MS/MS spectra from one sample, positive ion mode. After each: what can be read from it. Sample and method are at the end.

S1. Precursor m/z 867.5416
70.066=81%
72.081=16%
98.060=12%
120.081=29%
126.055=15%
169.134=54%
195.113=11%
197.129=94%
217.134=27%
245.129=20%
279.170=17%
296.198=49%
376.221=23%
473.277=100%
By mass alone: 169.134 C9H17N2O+, 126.055 C6H8NO2+, 120.081 C8H10N+, 98.060 C5H8NO+, 72.081 C4H10N+, 70.066 C4H8N+. Often a marker: 120.081 (phenylalanine immonium), 70.066 (proline immonium); isomers are possible. No confident formula. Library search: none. Retention time: 6.8 min.

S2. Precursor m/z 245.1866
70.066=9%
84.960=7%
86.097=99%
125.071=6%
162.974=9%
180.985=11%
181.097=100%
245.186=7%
Tentative composition C12H25N2O3+. The call may need more than this one scan. Much of the strong signal is not assigned to this ion. Retention time: 0.7 min.

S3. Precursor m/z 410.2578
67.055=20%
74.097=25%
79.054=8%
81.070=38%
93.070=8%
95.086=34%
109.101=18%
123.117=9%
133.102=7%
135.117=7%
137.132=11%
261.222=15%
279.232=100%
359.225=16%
Candidate ion formulas, none certain: C19H40NO6S+ (97% of fragment height). If C19H40NO6S+: fragments: 279.232 C18H31O2+, 261.222 C18H29O+, 137.132 C10H17+, 135.117 C10H15+, 133.102 C10H13+, 123.117 C9H15+, 109.101 C8H13+, 95.086 C7H11+, 93.070 C7H9+, 81.070 C6H9+, 79.054 C6H7+, 74.097 C4H12N+, 67.055 C5H7+. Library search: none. Retention time: 10.4 min.

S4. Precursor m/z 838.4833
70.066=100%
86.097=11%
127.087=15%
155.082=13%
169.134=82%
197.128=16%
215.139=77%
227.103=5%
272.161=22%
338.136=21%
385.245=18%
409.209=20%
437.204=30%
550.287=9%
By mass alone: 169.134 C9H17N2O+, 155.082 C7H11N2O2+, 127.087 C6H11N2O+, 86.097 C5H12N+, 70.066 C4H8N+. Often a marker: 70.066 (proline immonium); isomers are possible. No confident formula. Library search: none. Retention time: 6.1 min.

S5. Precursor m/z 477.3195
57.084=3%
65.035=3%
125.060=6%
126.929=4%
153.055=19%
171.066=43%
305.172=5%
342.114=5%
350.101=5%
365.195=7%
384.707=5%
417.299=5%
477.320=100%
Likely formula C26H46O6 ([M+Na]+, ion C26H46NaO6+). Retention time: 12.4 min.
Peak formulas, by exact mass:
  125.060 = C7H9O2+
  153.055 = C8H9O3+
  171.066 = C8H11O4+
  365.195 = C18H30NaO6+
  417.299 = C24H42NaO4+
  477.320 = C26H46NaO6+ precursor
Possible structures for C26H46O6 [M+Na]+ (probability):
  CCCCC(CC)COC(=O)C1CCC(OC(C)=O)CC1C(=O)OCC(CC)CCCC (in silico) (6%)
  CCCCC(CC)COC(=O)C1CC(OC(C)=O)CC(C(=O)OCC(CC)CCCC)C1 (in silico) (4%)
  something else (90%)

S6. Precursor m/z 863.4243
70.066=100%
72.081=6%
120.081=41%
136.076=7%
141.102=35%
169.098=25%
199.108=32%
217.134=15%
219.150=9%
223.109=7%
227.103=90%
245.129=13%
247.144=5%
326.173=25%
By mass alone: 169.098 C8H13N2O2+, 141.102 C7H13N2O+, 136.076 C8H10NO+, 120.081 C8H10N+, 72.081 C4H10N+, 70.066 C4H8N+. Often a marker: 120.081 (phenylalanine immonium), 70.066 (proline immonium); isomers are possible. No confident formula. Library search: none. Retention time: 6.1 min.

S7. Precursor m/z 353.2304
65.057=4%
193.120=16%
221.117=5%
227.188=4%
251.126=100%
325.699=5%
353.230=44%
Likely formula C18H34O5 ([M+Na]+, ion C18H34NaO5+). Another ion of the same compound would help confirm this. Retention time: 10.3 min.
Peak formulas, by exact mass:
  193.120 = C10H18NaO2+
  251.126 = C12H20NaO4+
  353.230 = C18H34NaO5+ precursor

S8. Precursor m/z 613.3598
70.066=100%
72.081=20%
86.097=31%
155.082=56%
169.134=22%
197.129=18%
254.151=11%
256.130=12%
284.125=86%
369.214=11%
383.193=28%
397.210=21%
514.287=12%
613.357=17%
By mass alone: 169.134 C9H17N2O+, 155.082 C7H11N2O2+, 86.097 C5H12N+, 72.081 C4H10N+, 70.066 C4H8N+. Often a marker: 86.097 (leucine or isoleucine immonium), 70.066 (proline immonium); isomers are possible. No confident formula. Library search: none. Retention time: 4.3 min.

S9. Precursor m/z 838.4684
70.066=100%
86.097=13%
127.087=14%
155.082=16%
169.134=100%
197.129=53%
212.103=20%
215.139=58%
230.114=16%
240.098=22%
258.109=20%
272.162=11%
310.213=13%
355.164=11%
Likely formula C38H60N8O12 ([M+NH4]+, ion C38H64N9O12+). Retention time: 4.9 min.
Peak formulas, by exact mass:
  70.066 = C4H8N+
  86.097 = C5H12N+
  127.087 = C6H11N2O+
  155.082 = C7H11N2O2+
  169.134 = C9H17N2O+
  197.129 = C10H17N2O2+
  212.103 = C9H14N3O3+
  215.139 = C10H19N2O3+
  230.114 = C9H16N3O4+
  240.098 = C10H14N3O4+
  258.109 = C10H16N3O5+
  310.213 = C16H28N3O3+
  355.164 = C16H19N8O2+
Possible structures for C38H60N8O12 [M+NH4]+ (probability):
  CC(C)CC(NC(=O)C(NC(=O)C1CCCN1C(=O)C(CCC(=O)O)NC(=O)C1CCC(=O)N1)C(C)C)C(=O)NCC(=O)N1CCCC1C(=O)NC(C(=O)O)C(C)C (in silico) (21%)
  something else (79%)

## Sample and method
Sample origin: Roseburia hominis
Instrument: Q Exactive
Extract: methanol-water (1:1)
Setting: anaerobic culture
Medium: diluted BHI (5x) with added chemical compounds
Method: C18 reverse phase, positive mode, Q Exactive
Time: 48 h
Data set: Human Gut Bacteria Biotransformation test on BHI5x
